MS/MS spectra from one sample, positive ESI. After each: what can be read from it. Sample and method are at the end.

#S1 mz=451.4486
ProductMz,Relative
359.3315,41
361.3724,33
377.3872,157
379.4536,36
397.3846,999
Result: Best ion formula, uncertain: C30H59O2+. This ion alone may not settle the call. Some main peaks are unassigned, so the spectrum may be mixed. Retention 60.9 min.

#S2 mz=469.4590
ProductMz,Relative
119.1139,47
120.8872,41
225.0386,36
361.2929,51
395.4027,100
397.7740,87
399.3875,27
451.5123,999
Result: Best ion formula, uncertain: C30H61O3+. A better scan would help confirm this. Some main peaks are unassigned, so the spectrum may be mixed. Retention 60.9 min.

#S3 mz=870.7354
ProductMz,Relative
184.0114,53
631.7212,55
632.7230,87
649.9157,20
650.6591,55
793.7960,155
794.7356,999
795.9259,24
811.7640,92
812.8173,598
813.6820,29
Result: Best ion formula, uncertain: C51H100NO9+. A better scan would help confirm this. Retention 61.0 min.

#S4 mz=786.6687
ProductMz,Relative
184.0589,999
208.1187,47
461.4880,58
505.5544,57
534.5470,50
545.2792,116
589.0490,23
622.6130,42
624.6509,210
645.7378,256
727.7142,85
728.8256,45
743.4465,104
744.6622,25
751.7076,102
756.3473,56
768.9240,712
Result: Best ion formula, uncertain: C46H90NO8+. What was isolated is the M+2 isotope of that ion. Retention 61.0 min.

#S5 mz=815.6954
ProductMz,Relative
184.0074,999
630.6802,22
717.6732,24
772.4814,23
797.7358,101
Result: Best ion formula, uncertain: C47H96N2O6P+. Retention 61.1 min.

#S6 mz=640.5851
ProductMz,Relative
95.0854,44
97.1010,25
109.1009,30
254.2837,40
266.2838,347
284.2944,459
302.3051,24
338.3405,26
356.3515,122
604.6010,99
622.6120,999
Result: The ion is C39H78NO5+. Some main peaks are unassigned, so the spectrum may be mixed. Retention 61.1 min.

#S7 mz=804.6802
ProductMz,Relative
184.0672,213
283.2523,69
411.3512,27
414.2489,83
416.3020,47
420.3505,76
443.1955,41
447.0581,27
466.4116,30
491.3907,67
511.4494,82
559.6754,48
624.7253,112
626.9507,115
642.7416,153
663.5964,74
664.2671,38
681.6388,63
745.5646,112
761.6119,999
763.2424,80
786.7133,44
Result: Best ion formula, uncertain: C46H95NO7P+. Some main peaks are unassigned, so the spectrum may be mixed. Retention 61.1 min.

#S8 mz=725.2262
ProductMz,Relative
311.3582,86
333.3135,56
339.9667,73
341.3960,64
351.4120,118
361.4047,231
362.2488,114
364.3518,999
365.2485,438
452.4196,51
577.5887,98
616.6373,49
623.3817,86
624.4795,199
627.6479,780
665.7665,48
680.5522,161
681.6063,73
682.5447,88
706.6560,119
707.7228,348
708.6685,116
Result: Best ion formula, uncertain: C33H41O18+. A better scan would help confirm this. Some main peaks are unassigned, so the spectrum may be mixed. Retention 61.2 min.

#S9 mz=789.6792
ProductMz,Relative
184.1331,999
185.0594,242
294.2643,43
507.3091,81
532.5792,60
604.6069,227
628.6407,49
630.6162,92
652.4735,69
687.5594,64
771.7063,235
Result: Likely formula C45H93N2O6P ([M+H]+, ion C45H94N2O6P+). A better scan would help confirm this. Retention 61.2 min.
Assigned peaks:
  m/z 630.6162 C42H80NO2+
  m/z 628.6407 C43H82NO+
  m/z 532.5792 C37H74N+
  m/z 185.0594 C12H9O2+
  m/z 184.1331 C10H18NO2+

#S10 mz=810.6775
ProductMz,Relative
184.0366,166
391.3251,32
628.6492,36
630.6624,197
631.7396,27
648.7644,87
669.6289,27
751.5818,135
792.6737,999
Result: Best ion formula, uncertain: C48H92NO8+. A better scan would help confirm this. Retention 61.2 min.

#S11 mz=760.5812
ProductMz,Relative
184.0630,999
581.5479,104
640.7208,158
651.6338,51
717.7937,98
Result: The ion is C42H83NO8P+. A better scan would help confirm this. Retention 61.2 min.

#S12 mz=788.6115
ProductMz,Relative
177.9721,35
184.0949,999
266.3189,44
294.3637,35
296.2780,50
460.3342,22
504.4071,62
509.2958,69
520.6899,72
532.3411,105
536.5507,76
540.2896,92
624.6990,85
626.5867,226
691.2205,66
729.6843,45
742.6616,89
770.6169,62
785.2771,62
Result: Best ion formula, uncertain: C44H87NO8P+. A better scan would help confirm this. Retention 61.3 min.

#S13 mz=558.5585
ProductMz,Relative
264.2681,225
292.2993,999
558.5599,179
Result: Likely formula C38H75NO3 ([M+H-2H2O]+, ion C38H72NO+). Retention 61.3 min.
Assigned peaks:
  m/z 558.5599 precursor
  m/z 292.2993 C20H38N+
  m/z 264.2681 C18H34N+

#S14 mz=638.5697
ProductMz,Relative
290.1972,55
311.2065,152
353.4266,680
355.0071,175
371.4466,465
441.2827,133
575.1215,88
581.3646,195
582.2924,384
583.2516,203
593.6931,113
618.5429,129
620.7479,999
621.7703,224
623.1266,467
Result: Best ion formula, uncertain: C39H76NO5+. A better scan would help confirm this. Some main peaks are unassigned, so the spectrum may be mixed. Retention 61.3 min.

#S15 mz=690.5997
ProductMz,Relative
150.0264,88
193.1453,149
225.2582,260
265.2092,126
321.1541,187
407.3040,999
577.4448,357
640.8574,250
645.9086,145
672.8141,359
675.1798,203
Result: Best ion formula, uncertain: C43H80NO5+. A better scan would help confirm this. Retention 61.4 min.

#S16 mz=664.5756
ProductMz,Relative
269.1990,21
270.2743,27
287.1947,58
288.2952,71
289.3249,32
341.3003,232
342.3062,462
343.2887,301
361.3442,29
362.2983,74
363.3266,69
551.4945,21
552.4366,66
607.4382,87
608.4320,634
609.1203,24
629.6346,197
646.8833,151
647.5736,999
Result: Best ion formula, uncertain: C41H76NO5+. What was isolated is the M+2 isotope of that ion. Retention 61.4 min.

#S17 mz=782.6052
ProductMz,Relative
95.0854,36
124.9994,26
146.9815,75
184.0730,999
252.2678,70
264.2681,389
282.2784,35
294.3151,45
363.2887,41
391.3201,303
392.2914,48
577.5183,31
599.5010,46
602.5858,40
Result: Best ion formula, uncertain: C45H85NO7P+. Retention 61.4 min.
Assigned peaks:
  m/z 599.5010 C39H67O4+
  m/z 392.2914 C20H43NO4P+
  m/z 391.3201 C25H43O3+
  m/z 363.2887 C23H39O3+
  m/z 294.3151 C20H40N+
  m/z 264.2681 C18H34N+
  m/z 252.2678 C17H34N+
  m/z 184.0730 C5H15NO4P+

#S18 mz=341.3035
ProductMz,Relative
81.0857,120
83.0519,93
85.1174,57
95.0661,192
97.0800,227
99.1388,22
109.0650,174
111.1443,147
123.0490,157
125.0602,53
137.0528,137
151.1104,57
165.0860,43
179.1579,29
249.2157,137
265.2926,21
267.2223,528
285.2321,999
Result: Best ion formula, uncertain: C21H41O3+. A better scan would help confirm this. Some main peaks are unassigned, so the spectrum may be mixed. Retention 61.5 min.

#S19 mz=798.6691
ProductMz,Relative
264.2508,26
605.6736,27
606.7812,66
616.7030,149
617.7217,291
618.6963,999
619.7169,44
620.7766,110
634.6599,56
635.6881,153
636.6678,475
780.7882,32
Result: The ion is C47H90NO8+. What was isolated is the M+2 isotope of that ion. Retention 61.5 min.

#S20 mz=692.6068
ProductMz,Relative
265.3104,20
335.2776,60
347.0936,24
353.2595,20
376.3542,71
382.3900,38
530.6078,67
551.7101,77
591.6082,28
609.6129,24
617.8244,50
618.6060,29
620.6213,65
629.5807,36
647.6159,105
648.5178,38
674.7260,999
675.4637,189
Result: Best ion formula, uncertain: C43H80NO5+. What was isolated is the M+2 isotope of that ion. Retention 61.5 min.

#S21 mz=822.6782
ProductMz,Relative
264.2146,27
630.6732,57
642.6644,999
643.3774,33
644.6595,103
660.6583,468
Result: Best ion formula, uncertain: C49H92NO8+. A better scan would help confirm this. Retention 61.5 min.
Assigned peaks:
  m/z 660.6583 C48H84+•

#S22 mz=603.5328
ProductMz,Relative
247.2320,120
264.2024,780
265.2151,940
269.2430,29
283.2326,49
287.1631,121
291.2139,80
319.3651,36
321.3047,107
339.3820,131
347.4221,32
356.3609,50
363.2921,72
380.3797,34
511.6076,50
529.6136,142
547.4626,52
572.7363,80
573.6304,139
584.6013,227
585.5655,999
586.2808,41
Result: The ion is C39H71O4+. A better scan would help confirm this. Retention 61.5 min.

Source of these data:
Organism: Mus musculus
Instrument: LTQ Orbitrap Velos
Sample metadata: method: LC-MS/MS lipidomics, positive mode, C18 150 mm; treatment: wild-type West Nile virus; material: brain cortex; time: 2 days; strain: C57BL/6J; extract: MPLEx chloroform/methanol, lipid phase
Dataset: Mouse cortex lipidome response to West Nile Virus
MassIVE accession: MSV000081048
